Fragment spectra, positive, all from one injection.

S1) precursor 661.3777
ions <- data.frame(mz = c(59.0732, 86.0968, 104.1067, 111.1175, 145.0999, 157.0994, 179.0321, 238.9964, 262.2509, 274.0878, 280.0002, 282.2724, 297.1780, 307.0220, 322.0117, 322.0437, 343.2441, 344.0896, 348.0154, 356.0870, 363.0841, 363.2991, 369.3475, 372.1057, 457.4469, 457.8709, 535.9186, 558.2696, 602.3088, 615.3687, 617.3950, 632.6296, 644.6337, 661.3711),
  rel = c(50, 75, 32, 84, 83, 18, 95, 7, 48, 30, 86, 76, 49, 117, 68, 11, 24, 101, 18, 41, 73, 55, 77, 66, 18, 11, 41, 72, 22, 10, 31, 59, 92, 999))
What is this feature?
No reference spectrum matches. Formula: undetermined. Small ions: 111.1175 C8H15+, 104.1067 C5H14NO+, 86.0968 C5H12N+. Commonly read as 104.1067 (choline), 86.0968 (leucine or isoleucine immonium), though other structures fit.

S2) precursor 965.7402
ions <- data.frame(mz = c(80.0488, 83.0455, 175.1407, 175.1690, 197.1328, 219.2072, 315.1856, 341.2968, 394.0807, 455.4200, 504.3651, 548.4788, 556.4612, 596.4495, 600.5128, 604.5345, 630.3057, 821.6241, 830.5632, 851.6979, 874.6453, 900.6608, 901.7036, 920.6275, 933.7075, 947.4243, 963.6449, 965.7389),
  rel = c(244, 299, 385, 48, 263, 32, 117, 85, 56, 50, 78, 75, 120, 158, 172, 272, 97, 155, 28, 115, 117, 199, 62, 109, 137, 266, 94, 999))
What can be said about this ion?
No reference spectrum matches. Formula: undetermined. Losses from the precursor: CH4O to 933.7075. Small ions: 80.0488 C5H6N+.

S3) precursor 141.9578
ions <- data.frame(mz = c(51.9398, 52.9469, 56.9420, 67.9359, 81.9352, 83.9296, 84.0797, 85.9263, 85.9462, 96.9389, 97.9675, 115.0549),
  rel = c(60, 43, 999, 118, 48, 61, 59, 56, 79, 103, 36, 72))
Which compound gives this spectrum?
Likely inorganic or metal-containing ion. Estimated probability 0.80.

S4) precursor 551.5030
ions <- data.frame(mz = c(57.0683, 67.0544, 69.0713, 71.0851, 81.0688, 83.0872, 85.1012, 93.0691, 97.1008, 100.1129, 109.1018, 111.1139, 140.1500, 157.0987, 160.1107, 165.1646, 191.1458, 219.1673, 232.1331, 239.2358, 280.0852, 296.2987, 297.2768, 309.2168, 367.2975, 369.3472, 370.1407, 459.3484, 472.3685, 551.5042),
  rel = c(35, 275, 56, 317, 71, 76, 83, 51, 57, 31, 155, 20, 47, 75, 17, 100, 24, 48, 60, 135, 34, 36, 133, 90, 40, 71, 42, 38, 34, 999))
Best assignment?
Tentative composition C35H67O4+. Estimated probability 0.87.
Assigned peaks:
  m/z 551.5042 precursor
  m/z 297.2768 C19H37O2+
  m/z 239.2358 C16H31O+
  m/z 165.1646 C12H21+
  m/z 109.1018 C8H13+
  m/z 97.1008 C7H13+
  m/z 93.0691 C7H9+
  m/z 85.1012 C6H13+
  m/z 81.0688 C6H9+
  m/z 71.0851 C5H11+
  m/z 67.0544 C5H7+

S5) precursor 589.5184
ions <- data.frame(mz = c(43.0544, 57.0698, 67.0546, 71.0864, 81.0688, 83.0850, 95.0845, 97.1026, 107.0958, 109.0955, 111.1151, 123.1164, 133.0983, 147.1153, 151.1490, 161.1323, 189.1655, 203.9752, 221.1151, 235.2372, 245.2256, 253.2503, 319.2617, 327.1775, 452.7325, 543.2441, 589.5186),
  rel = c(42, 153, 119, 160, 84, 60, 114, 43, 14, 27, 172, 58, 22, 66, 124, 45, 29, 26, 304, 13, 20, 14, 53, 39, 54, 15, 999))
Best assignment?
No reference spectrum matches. Formula: undetermined. Small ions: 161.1323 C12H17+, 151.1490 C11H19+, 123.1164 C9H15+, 83.0850 C6H11+, 71.0864 C5H11+, 67.0546 C5H7+, 57.0698 C4H9+, 43.0544 C3H7+.

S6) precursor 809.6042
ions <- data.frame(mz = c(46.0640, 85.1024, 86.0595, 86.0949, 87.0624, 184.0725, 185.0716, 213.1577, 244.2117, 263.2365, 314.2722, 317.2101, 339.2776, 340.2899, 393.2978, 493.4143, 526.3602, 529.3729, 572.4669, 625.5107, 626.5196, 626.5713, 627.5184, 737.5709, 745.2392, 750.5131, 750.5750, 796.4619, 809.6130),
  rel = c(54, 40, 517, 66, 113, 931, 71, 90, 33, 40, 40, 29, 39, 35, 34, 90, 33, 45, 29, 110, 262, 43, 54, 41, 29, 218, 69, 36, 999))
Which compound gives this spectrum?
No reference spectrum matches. Formula: undetermined. Small ions: 86.0595 C4H8NO+, 46.0640 C2H8N+.

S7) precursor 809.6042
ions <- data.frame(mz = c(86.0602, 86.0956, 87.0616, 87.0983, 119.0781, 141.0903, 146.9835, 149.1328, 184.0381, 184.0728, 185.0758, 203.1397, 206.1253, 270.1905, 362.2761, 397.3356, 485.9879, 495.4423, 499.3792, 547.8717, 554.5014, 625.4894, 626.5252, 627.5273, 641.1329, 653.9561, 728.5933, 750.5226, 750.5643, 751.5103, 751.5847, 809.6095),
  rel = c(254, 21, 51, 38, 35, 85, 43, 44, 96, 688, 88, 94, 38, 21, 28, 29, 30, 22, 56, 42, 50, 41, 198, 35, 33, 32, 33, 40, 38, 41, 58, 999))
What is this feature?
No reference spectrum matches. Formula: undetermined. Small ions: 149.1328 C11H17+, 86.0602 C4H8NO+.

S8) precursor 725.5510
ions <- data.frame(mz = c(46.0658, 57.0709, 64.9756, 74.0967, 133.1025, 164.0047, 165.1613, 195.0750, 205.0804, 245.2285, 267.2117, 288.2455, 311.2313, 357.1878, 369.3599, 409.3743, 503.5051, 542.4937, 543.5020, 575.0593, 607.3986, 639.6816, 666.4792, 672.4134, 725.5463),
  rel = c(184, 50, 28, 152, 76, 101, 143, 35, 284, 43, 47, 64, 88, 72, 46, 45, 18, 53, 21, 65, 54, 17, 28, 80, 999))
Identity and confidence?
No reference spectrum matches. Formula: undetermined. Small ions: 74.0967 C4H12N+, 57.0709 C4H9+, 46.0658 C2H8N+.

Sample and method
Organism or sample type: Homo sapiens
Acquired on: 6545 Q-TOF LC/MS
Project: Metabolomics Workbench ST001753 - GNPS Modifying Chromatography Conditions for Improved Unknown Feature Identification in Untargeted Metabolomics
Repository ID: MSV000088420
